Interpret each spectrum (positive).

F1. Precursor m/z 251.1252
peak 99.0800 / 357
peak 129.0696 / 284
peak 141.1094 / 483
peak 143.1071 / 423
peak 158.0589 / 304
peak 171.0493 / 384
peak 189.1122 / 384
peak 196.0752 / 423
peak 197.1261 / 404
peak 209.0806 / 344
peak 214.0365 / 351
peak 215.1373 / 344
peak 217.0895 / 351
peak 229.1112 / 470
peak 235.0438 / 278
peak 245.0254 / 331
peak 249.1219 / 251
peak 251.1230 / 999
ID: Tentative composition C12H20NaO4+. A better scan would help confirm this. Some main peaks are unassigned, so the spectrum may be mixed. RT = 2.5 min

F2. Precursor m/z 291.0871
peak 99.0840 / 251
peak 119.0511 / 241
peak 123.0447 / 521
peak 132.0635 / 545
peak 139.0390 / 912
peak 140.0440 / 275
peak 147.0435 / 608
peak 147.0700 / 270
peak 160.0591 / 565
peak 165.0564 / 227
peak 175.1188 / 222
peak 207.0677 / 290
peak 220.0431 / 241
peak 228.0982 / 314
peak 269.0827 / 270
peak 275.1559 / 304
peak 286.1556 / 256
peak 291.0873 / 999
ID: [M+H]+ of C15H14O6; a weak lead is epicatechin, Oc1cc(O)c2c(c1)OC(c1ccc(O)c(O)c1)C(O)C2 or something close to it. Some main peaks are unassigned, so the spectrum may be mixed. RT = 2.2 min

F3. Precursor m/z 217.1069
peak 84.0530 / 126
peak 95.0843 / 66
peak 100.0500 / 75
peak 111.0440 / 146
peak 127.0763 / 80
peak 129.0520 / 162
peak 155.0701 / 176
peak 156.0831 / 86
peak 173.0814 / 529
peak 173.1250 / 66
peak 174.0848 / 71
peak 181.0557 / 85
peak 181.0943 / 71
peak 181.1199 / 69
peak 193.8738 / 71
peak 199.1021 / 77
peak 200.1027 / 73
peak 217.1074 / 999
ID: The ion is C10H17O5+. This ion alone may not settle the call. RT = 2.4 min

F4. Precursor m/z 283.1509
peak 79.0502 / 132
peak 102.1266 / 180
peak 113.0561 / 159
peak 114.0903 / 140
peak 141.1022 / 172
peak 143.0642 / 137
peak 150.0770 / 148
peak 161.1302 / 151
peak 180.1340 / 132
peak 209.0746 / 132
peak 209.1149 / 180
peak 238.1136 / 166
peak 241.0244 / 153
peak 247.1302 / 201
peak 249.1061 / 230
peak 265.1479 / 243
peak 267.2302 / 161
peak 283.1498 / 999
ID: Precursor loses 2 H2O to 247.1302. By mass alone: 102.1266 C6H16N+. RT = 2.3 min

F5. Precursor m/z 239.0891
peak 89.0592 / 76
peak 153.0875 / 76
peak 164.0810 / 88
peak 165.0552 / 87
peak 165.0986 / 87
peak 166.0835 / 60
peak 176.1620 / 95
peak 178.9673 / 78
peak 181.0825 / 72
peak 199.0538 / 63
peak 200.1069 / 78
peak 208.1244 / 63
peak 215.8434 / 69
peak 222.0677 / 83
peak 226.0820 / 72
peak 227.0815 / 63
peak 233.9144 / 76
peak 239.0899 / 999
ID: The ion is C10H16NaO5+. This ion alone may not settle the call. RT = 2.3 min

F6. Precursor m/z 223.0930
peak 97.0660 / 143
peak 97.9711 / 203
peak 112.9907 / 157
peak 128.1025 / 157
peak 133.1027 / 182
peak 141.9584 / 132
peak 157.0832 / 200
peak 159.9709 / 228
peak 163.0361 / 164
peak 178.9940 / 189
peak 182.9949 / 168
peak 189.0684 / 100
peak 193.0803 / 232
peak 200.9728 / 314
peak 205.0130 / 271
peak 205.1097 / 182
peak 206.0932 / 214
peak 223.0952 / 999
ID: Tentative composition C10H16NaO4+. A better scan would help confirm this. Some main peaks are unassigned, so the spectrum may be mixed. RT = 2.1 min

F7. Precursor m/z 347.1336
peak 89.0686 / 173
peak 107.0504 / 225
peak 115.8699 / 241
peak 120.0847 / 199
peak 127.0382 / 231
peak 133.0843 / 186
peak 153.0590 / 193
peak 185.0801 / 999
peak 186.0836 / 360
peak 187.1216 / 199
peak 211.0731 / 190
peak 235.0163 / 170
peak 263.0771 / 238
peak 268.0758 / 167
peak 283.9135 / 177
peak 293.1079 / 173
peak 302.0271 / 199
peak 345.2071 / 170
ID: Likely formula C15H22O9 ([M+H]+, ion C15H23O9+). Some main peaks are unassigned, so the spectrum may be mixed. RT = 2.3 min

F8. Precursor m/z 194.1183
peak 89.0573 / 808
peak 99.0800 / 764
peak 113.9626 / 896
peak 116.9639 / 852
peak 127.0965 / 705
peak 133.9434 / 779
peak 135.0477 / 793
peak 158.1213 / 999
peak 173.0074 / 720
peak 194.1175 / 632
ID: Tentative composition C11H16NO2+. A better scan would help confirm this. Some main peaks are unassigned, so the spectrum may be mixed. RT = 2.1 min

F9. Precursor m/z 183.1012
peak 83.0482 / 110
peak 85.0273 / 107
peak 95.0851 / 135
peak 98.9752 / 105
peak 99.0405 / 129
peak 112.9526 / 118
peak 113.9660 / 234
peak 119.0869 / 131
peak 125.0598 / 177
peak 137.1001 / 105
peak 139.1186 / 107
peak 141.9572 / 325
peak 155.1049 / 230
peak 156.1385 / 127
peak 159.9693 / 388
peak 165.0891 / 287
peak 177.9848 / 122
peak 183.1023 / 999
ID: Likely formula C10H14O3 ([M+H]+, ion C10H15O3+). RT = 2.1 min

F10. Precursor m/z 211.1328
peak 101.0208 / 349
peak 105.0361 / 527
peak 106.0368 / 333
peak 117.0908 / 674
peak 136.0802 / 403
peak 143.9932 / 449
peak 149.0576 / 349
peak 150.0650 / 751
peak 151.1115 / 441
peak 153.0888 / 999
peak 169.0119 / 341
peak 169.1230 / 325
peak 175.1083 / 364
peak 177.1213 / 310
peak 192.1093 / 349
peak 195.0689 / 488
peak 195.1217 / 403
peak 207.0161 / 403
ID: The ion is C12H19O3+. A better scan would help confirm this. Some main peaks are unassigned, so the spectrum may be mixed. RT = 2.4 min

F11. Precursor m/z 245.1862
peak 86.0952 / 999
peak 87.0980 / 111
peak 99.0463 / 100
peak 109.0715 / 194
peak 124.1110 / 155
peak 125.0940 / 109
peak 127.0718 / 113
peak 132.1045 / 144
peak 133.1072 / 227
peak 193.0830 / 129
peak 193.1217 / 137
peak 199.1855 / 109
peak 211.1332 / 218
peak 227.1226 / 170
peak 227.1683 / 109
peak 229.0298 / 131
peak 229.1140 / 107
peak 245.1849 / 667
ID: Likely formula C12H24N2O3 ([M+H]+, ion C12H25N2O3+). Some main peaks are unassigned, so the spectrum may be mixed. RT = 2.3 min

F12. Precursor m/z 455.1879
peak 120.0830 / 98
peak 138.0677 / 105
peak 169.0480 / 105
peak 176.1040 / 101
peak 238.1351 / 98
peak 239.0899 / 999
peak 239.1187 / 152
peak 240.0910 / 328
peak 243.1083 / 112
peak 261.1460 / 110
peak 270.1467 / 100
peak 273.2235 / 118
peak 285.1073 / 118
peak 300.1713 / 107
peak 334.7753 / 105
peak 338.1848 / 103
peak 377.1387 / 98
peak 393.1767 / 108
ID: Tentatively Lactone G (AA-DEG), O=C1CCCCC(=O)OCCOCCO1 (C10H16O5, [2M+Na]+). This ion alone may not settle the call. (p = 0.60). RT = 2.4 min.
Assigned peaks: 393.1767 C17H29O10+ | 377.1387 C14H26NaO10+ | 261.1460 C14H22NaO3+ | 243.1083 C8H19O8+ | 169.0480 C6H10NaO4+ | 138.0677 C8H10O2+•

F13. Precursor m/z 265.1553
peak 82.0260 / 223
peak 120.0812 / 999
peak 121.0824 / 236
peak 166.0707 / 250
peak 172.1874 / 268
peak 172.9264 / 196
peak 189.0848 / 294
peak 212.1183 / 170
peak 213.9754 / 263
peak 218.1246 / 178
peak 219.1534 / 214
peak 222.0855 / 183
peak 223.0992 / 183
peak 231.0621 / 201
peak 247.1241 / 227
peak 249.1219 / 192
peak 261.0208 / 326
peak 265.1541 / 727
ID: Tentative composition C14H21N2O3+. A better scan would help confirm this. Some main peaks are unassigned, so the spectrum may be mixed. RT = 2.1 min

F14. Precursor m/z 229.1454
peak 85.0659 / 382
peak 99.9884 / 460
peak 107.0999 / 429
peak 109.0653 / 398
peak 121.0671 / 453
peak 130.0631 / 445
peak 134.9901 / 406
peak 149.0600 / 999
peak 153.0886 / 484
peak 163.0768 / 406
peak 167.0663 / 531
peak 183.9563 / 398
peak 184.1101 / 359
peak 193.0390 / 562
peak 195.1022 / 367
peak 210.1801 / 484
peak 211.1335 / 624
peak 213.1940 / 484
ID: By mass alone: 109.0653 C7H9O+, 85.0659 C5H9O+. RT = 2.4 min

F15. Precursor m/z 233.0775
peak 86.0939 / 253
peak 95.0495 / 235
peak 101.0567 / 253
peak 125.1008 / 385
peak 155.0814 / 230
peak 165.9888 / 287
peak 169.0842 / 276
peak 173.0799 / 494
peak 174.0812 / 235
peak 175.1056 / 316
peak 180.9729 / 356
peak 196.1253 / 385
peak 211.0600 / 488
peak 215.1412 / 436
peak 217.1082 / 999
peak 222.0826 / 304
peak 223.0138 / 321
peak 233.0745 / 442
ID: Tentative composition C11H14NaO4+. This ion alone may not settle the call. Some main peaks are unassigned, so the spectrum may be mixed. RT = 2.2 min

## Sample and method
Organism listed for the study: Homo sapiens
Instrument: maXis
Preparation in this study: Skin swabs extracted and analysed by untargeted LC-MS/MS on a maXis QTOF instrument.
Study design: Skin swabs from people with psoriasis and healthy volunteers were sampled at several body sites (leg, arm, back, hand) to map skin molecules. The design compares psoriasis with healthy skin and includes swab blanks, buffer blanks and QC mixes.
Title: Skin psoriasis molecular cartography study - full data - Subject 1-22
Keywords: Skin, Psoriasis
Accession: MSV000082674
